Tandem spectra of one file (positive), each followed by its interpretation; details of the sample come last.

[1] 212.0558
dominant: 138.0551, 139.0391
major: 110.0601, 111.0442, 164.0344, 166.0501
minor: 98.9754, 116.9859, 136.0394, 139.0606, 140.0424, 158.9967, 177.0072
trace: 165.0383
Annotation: [M+H]+ of C9H9NO5, probably DIMBOA, COc1ccc2c(c1)OC(O)C(=O)N2O. It comes off at 43 s.
Peaks: m/z 110.0601 C6H8NO+; m/z 111.0442 C6H7O2+; m/z 136.0394 C7H6NO2+; m/z 138.0551 C7H8NO2+; m/z 139.0391 C7H7O3+; m/z 164.0344 C8H6NO3+; m/z 166.0501 C8H8NO3+
Ranked candidates for C9H9NO5 [M+H]+: DIMBOA, COc1ccc2c(c1)OC(O)C(=O)N2O 72%; 2,5-dihydroxy-7-methoxy-4H-1,4-benzoxazin-3-one, COc1cc(O)c2c(c1)OC(O)C(=O)N2 3%; not listed 25%

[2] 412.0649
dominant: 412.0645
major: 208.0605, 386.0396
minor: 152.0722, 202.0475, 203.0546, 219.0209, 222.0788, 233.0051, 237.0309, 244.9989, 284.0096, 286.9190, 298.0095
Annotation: Ion formula C15H19KNO10+; adduct and structure open. This ion alone may not settle the call. It comes off at 38 s.
Peaks: m/z 202.0475 C6H13KNO4+; m/z 203.0546 C8H11O6+; m/z 208.0605 C10H10NO4+; m/z 219.0209 C13H8KO+; m/z 233.0051 C6H10KO7+; m/z 237.0309 C13H10KO2+; m/z 284.0096 C13H9KO5+•; m/z 412.0645 precursor

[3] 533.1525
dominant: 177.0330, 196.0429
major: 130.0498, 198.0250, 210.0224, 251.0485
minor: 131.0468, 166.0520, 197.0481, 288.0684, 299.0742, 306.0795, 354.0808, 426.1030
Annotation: Likely formula C20H28N4O11S ([M+H]+, ion C20H29N4O11S+). It comes off at 43 s.
Peaks: m/z 130.0498 C5H8NO3+; m/z 196.0429 C9H10NO2S+; m/z 198.0250 C4H8NO8+; m/z 210.0224 C9H8NO3S+; m/z 426.1030 C18H20NO11+

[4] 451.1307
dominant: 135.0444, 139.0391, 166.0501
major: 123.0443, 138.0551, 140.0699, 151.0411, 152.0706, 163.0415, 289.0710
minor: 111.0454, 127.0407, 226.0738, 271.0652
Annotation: Mass differences fit C6H12O6 to 271.0652. No confident formula. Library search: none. It comes off at 43 s.

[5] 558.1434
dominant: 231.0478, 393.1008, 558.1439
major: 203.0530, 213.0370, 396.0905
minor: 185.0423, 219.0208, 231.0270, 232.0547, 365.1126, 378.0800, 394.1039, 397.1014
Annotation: Likely formula C21H29NO15 ([M+Na]+, ion C21H29NNaO15+). It comes off at 39 s.
Peaks: m/z 185.0423 C6H10NaO5+; m/z 203.0530 C6H12NaO6+; m/z 213.0370 C7H10NaO6+; m/z 231.0270 C10H8NaO5+; m/z 231.0478 C7H12NaO7+; m/z 378.0800 C15H17NNaO9+; m/z 396.0905 C15H19NNaO10+; m/z 558.1439 precursor

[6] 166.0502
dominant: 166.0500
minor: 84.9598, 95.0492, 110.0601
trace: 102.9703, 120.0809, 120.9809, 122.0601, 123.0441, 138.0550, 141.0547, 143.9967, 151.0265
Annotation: Ion formula C8H8NO3+; adduct and structure open. Possibly formed in the source. It comes off at 40 s.
Peaks: m/z 95.0492 C6H7O+; m/z 110.0601 C6H8NO+; m/z 122.0601 C7H8NO+; m/z 123.0441 C7H7O2+; m/z 138.0550 C7H8NO2+; m/z 151.0265 C7H5NO3+•; m/z 166.0500 precursor

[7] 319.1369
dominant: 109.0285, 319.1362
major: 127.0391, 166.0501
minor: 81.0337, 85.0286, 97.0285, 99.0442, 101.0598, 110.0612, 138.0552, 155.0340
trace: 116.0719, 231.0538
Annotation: Likely formula C12H24O8 ([M+Na]+, ion C12H24NaO8+). This scan alone may not settle the call. It comes off at 40 s.
Peaks: m/z 81.0337 C5H5O+; m/z 85.0286 C4H5O2+; m/z 97.0285 C5H5O2+; m/z 99.0442 C5H7O2+; m/z 101.0598 C5H9O2+; m/z 109.0285 C6H5O2+; m/z 127.0391 C6H7O3+; m/z 155.0340 C7H7O4+; m/z 319.1362 precursor

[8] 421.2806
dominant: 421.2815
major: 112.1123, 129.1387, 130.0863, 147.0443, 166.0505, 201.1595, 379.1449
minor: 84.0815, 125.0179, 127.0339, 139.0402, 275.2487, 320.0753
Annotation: Ion formula probably C22H37N4O4+. This scan alone may not settle the call. It comes off at 44 s.
Peaks: m/z 84.0815 C5H10N+; m/z 112.1123 C7H14N+; m/z 129.1387 C7H17N2+; m/z 130.0863 C6H12NO2+; m/z 147.0443 C9H7O2+; m/z 166.0505 C8H8NO3+; m/z 201.1595 C10H21N2O2+; m/z 275.2487 C18H31N2+; m/z 421.2815 precursor

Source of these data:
Species: Zea mays
Instrument: Q-Exactive
Study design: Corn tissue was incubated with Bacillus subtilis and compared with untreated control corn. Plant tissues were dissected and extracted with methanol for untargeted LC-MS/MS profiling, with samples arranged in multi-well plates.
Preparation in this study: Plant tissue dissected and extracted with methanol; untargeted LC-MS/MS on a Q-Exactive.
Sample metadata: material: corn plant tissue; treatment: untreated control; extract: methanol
Project: Corn-Bacillus Interaction V
Tags: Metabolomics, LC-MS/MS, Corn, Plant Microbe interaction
